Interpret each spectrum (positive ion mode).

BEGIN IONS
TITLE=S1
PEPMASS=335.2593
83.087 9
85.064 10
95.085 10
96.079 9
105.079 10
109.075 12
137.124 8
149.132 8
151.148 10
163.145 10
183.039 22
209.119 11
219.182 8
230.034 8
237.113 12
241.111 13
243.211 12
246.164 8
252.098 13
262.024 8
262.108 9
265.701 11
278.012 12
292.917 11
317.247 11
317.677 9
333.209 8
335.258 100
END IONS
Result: Best ion formula, uncertain: C21H35O3+. A better scan would help confirm this. tR 444 s.

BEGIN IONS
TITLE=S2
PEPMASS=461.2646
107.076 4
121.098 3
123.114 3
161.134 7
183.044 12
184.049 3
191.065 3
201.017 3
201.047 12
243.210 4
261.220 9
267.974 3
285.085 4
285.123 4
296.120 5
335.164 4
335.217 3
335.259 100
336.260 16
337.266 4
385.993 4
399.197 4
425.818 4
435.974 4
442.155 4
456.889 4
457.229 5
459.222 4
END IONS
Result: The ion is C23H42O7P+. A better scan would help confirm this. Confidence 0.91. tR 446 s.
Chance of each structure for C23H41O7P [M+H]+: CCC=CCC=CCC=CCCCCCCCC(=O)OCC(O)COP(=O)(O)OCC (0.31); CCCCCC=CCC=CCC=CCCCCC(=O)OCC(O)COP(=O)(O)OCC (0.17); not listed (0.52)
Annotated peaks: m/z 183.044 C12H7O2+; m/z 243.210 C18H27+; m/z 261.220 C18H29O+; m/z 335.259 C21H35O3+

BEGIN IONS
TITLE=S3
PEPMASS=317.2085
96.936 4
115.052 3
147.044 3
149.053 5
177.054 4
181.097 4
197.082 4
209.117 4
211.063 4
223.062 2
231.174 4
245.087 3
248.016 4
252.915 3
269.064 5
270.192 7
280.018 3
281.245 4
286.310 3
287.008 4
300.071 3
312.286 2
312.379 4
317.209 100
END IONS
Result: The ion is C18H30NaO3+. This ion alone may not settle the call. tR 449 s.

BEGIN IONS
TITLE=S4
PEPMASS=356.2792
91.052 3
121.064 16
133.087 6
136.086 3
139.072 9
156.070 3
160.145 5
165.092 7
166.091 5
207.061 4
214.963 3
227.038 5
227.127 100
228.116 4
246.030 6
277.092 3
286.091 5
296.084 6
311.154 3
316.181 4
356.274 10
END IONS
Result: Best ion formula, uncertain: C20H38NO4+. A better scan would help confirm this. Confidence 0.88. tR 451 s.
Annotated peaks: m/z 121.064 C8H9O+; m/z 165.092 C10H13O2+; m/z 227.127 C12H19O4+; m/z 356.274 C20H38NO4+ precursor

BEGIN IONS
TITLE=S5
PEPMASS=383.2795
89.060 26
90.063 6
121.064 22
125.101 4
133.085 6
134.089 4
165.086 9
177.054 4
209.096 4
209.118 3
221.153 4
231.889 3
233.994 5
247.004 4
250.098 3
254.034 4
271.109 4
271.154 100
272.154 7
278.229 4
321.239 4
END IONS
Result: [M+H]+ of C22H38O5; best candidate, uncertain: Triton X-45(n=4), CC(C)(C)CC(C)(C)c1ccc(OCCOCCOCCOCCO)cc1. Confidence 0.64. tR 453 s.
Chance of each structure for C22H38O5 [M+H]+: Triton X-45(n=4), CC(C)(C)CC(C)(C)c1ccc(OCCOCCOCCOCCO)cc1 (0.64); not listed (0.36)
Annotated peaks: m/z 121.064 C8H9O+; m/z 271.154 C14H23O5+

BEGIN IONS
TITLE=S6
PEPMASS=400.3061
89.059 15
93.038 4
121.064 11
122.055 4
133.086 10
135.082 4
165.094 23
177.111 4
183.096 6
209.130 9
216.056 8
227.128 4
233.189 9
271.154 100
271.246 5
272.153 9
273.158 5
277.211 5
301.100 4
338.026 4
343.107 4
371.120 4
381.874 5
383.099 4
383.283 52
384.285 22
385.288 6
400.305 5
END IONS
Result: [M+NH4]+ of C22H38O5; best candidate, uncertain: Triton X-45(n=4), CC(C)(C)CC(C)(C)c1ccc(OCCOCCOCCOCCO)cc1. A better scan would help confirm this. Confidence 0.65. tR 453 s.
Chance of each structure for C22H38O5 [M+NH4]+: Triton X-45(n=4), CC(C)(C)CC(C)(C)c1ccc(OCCOCCOCCOCCO)cc1 (0.65); not listed (0.35)
Annotated peaks: m/z 121.064 C8H9O+; m/z 227.128 C12H19O4+; m/z 271.154 C14H23O5+; m/z 400.305 C22H42NO5+ precursor

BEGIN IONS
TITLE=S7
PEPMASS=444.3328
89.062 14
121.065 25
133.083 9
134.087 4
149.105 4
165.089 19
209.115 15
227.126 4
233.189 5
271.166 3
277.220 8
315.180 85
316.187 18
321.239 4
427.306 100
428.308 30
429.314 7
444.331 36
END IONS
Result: [M+NH4]+ of C24H42O6, probably CC(C)(C)CC(C)(C)c1ccc(OCCOCCOCCOCCOCCO)cc1. Likely class: Benzene and substituted derivatives. Confidence 0.74. tR 453 s.
Chance of each structure for C24H42O6 [M+NH4]+: CC(C)(C)CC(C)(C)c1ccc(OCCOCCOCCOCCOCCO)cc1 (0.74); CCCCCC(C)(C)c1ccc(OCCOCCOCCOCCOCCO)cc1 (0.05); not listed (0.21)
Annotated peaks: m/z 121.065 C8H9O+; m/z 165.089 C10H13O2+; m/z 209.115 C12H17O3+; m/z 233.189 C16H25O+ (*CCOc1ccc(C(C)(C)CC(C)(C)C)cc1); m/z 315.180 C16H27O6+ (*c1ccc(OCCOCCOCCOCCOCCO)cc1); m/z 427.306 C24H43O6+ loss of NH3; m/z 444.331 C24H46NO6+ precursor

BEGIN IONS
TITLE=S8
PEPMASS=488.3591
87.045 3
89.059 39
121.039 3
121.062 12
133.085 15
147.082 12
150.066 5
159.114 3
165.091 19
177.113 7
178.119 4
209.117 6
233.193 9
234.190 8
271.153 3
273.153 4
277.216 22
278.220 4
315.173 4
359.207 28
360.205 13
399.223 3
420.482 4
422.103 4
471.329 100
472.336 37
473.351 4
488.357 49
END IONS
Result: [M+NH4]+ of C26H46O7, probably CC(C)(C)CC(C)(C)c1ccc(OCCOCCOCCOCCOCCOCCO)cc1. Confidence 0.74. tR 455 s.
Chance of each structure for C26H46O7 [M+NH4]+: CC(C)(C)CC(C)(C)c1ccc(OCCOCCOCCOCCOCCOCCO)cc1 (0.74); not listed (0.26)
Annotated peaks: m/z 165.091 C10H13O2+; m/z 209.117 C12H17O3+; m/z 359.207 C18H31O7+ (*c1ccc(OCCOCCOCCOCCOCCOCCO)cc1); m/z 471.329 C26H47O7+ loss of NH3; m/z 488.357 C26H50NO7+ precursor

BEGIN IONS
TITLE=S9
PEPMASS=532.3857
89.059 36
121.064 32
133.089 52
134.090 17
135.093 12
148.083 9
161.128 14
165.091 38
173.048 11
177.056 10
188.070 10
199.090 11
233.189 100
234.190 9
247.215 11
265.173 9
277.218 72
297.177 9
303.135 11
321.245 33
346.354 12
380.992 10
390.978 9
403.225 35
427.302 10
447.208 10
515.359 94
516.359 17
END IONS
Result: Best ion formula, uncertain: C28H54NO8+. Confidence 0.61. tR 456 s.
Annotated peaks: m/z 121.064 C8H9O+; m/z 165.091 C10H13O2+; m/z 188.070 C11H10NO2+; m/z 233.189 C16H25O+; m/z 427.302 C24H43O6+; m/z 515.359 C28H51O8+ loss of NH3

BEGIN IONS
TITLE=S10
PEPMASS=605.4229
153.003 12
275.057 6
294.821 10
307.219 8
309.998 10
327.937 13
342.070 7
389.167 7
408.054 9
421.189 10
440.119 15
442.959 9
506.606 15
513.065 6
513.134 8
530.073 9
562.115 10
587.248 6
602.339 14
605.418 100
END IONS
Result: Best ion formula, uncertain: C30H62NaO10+. A better scan would help confirm this. tR 462 s.

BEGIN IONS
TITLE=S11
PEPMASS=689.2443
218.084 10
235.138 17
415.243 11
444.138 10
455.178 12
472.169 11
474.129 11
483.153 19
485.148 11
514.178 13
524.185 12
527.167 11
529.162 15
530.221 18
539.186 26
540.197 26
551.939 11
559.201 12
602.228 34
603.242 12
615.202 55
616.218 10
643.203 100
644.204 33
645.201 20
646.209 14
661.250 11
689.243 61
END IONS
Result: Best ion formula, uncertain: C39H37N4O6S+. Confidence 0.58. tR 464 s.
Chance of each structure for C39H36N4O6S [M+H]+: CCOC(=O)C1=C(C)N=c2sc(=Cc3cc(C)n(-c4ccc(OCc5ccc(C#N)cc5)cc4)c3C)c(=O)n2C1c1cccc(OC)c1OC (0.15); not listed (0.85)
Annotated peaks: m/z 218.084 C9H16NO3S+; m/z 603.242 C36H35N4O3S+ loss of C3H2O3; m/z 615.202 C36H31N4O4S+ loss of C3H6O2; m/z 616.218 C38H34NO5S+ loss of CH3N3O; m/z 643.203 C37H31N4O5S+ loss of C2H6O; m/z 645.201 C38H33N2O6S+ loss of CH4N2; m/z 661.250 C38H37N4O5S+ loss of CO; m/z 689.243 C39H37N4O6S+ precursor

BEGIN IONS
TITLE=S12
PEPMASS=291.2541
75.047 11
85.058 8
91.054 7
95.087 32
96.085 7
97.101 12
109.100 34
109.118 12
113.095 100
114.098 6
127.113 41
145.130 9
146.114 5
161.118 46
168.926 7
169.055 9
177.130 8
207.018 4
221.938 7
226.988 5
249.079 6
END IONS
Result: [M+H]+ of C16H34O4; best candidate, uncertain: Luperox 101, CC(C)(C)OOC(C)(C)CCC(C)(C)OOC(C)(C)C. A better scan would help confirm this. Confidence 0.55. tR 472 s.
Chance of each structure for C16H34O4 [M+H]+: Luperox 101, CC(C)(C)OOC(C)(C)CCC(C)(C)OOC(C)(C)C (0.55); not listed (0.45)
Annotated peaks: m/z 91.054 C7H7+; m/z 97.101 C7H13+; m/z 109.100 C8H13+; m/z 113.095 C7H13O+

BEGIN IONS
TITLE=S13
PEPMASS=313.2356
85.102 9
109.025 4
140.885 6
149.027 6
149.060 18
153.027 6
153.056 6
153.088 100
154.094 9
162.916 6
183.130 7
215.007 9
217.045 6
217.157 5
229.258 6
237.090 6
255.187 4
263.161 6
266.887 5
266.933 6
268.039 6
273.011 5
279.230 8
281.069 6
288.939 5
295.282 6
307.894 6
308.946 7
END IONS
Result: Best ion formula, uncertain: C18H33O4+. A better scan would help confirm this. Some main peaks are unassigned, so the spectrum may be mixed. tR 474 s.

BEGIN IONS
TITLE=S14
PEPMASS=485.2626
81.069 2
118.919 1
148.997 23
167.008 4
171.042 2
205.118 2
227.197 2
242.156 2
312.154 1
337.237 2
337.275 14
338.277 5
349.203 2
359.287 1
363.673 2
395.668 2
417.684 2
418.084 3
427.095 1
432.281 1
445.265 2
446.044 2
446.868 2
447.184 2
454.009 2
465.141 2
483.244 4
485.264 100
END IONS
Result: Likely CCCCCC=CCC=CCCCCCCCC(=O)OCC(O)COP(=O)(O)OCC or a close isomer (C23H43O7P, [M+Na]+). Confidence 0.71. tR 479 s.
Chance of each structure for C23H43O7P [M+Na]+: CCCCCC=CCC=CCCCCCCCC(=O)OCC(O)COP(=O)(O)OCC (0.71); not listed (0.29)
Annotated peaks: m/z 81.069 C6H9+; m/z 148.997 C2H7NaO4P+; m/z 167.008 C2H9NaO5P+; m/z 205.118 C11H18NaO2+; m/z 337.237 C20H33O4+; m/z 337.275 C21H37O3+; m/z 485.264 C23H43NaO7P+ precursor

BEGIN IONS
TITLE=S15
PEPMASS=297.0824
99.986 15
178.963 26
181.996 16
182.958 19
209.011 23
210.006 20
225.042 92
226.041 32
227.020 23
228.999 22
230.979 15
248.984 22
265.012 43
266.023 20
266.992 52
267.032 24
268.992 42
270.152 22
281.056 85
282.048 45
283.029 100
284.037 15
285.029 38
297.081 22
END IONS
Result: Best ion formula, uncertain: C21H14P+. May be an in-source fragment. Some main peaks are unassigned, so the spectrum may be mixed. tR 480 s.

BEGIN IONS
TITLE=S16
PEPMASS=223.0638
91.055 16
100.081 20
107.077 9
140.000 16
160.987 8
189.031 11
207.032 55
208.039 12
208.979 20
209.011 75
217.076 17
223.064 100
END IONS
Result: Likely siloxane background ion. A better scan would help confirm this. Confidence 0.93. tR 480 s.

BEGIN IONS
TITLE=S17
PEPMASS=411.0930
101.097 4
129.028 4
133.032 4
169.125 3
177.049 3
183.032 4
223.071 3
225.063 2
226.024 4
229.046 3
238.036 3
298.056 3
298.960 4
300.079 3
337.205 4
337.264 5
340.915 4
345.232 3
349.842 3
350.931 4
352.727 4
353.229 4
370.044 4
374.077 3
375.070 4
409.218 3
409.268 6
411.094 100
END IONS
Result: Best ion formula, uncertain: C22H16N2NaO5+. A better scan would help confirm this. tR 482 s.

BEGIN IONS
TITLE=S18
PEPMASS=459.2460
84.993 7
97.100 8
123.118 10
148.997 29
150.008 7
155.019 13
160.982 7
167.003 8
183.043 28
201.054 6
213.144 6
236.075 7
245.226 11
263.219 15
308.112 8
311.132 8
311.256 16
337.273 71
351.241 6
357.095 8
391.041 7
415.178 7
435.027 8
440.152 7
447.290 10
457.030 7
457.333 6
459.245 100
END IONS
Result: Best ion formula, uncertain: C21H41NaO7P+. This ion alone may not settle the call. Confidence 0.55. tR 484 s.
Annotated peaks: m/z 97.100 C7H13+; m/z 148.997 C2H7NaO4P+; m/z 213.144 C10H22NaO3+; m/z 245.226 C18H29+; m/z 263.219 C14H31O4+; m/z 337.273 C19H38NaO3+; m/z 459.245 C21H41NaO7P+ precursor

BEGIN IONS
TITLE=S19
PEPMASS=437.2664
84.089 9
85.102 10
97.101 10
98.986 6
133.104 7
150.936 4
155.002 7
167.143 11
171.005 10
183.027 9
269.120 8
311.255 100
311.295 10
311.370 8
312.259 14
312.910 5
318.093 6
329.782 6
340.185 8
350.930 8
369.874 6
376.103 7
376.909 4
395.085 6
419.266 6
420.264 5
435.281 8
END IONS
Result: Tentatively 1-octadecanoylglycerone 3-phosphate, CCCCCCCCCCCCCCCCCC(=O)OCC(=O)COP(=O)(O)O or a related isomer (C21H41O7P, [M+H]+). Confidence 0.68. tR 484 s.
Chance of each structure for C21H41O7P [M+H]+: 1-octadecanoylglycerone 3-phosphate, CCCCCCCCCCCCCCCCCC(=O)OCC(=O)COP(=O)(O)O (0.68); not listed (0.32)
Annotated peaks: m/z 85.102 C6H13+; m/z 97.101 C7H13+; m/z 167.143 C11H19O+; m/z 171.005 C3H8O6P+; m/z 311.255 C19H35O3+; m/z 311.295 C20H39O2+

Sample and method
Organism: Citrus medica
Instrument: maXis 4G
Strain: Citron
Material: leaf
Extract: ethanol
Data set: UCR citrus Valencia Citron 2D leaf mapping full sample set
